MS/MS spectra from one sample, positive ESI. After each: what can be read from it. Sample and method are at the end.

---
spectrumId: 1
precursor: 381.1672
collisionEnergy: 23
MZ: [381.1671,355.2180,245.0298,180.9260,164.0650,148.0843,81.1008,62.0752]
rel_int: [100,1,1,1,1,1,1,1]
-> Tentative composition C21H26NaO5+. This scan alone may not settle the call. RT 681 s.

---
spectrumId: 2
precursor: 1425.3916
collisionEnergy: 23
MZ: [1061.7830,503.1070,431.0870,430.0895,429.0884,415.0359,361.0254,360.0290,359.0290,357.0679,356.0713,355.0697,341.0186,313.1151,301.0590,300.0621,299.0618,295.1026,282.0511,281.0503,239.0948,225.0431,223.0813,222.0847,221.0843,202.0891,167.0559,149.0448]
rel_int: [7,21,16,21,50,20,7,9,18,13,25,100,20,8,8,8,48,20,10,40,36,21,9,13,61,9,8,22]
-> No confident match or formula. RT 677 s.

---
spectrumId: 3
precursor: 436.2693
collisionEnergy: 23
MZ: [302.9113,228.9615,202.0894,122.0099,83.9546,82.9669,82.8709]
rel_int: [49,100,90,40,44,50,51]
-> Tentative composition C24H38NO6+. This scan alone may not settle the call. Some main peaks are unassigned, so the spectrum may be mixed. RT 678 s.

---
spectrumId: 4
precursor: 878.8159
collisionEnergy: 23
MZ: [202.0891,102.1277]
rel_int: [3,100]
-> Tentative composition C55H108NO6+. Confidence 0.79. RT 680 s.

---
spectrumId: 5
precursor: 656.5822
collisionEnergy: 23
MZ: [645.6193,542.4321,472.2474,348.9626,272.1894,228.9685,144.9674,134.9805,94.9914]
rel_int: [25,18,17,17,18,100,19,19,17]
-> Tentative composition C39H78NO6+. This scan alone may not settle the call. Some main peaks are unassigned, so the spectrum may be mixed. RT 678 s.

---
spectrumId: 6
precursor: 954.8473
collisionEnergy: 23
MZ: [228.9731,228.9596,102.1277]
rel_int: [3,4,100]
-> Tentative composition C61H112NO6+. Confidence 0.72. RT 680 s.

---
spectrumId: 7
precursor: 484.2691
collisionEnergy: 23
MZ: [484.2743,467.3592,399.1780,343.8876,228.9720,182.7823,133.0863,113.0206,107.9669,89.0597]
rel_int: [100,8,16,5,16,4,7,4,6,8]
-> No annotation. RT 677 s.

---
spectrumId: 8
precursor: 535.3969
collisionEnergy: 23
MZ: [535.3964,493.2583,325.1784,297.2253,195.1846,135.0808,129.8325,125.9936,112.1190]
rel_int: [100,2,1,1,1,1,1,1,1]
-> Tentative composition C30H56NaO6+. This ion alone may not settle the call. RT 679 s.

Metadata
Sample origin: Homo sapiens
MS platform: Thermo Orbitrap Exploris 240
Preparation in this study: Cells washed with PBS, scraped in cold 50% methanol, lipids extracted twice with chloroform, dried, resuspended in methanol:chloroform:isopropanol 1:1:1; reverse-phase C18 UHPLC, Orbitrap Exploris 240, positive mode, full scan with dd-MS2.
Strain: HFF-hTERT fibroblasts
Material: cultured fibroblast cells
Treatment: mock infection
Time: 48 hours post infection
Run details: infection status: Uninfected
Study: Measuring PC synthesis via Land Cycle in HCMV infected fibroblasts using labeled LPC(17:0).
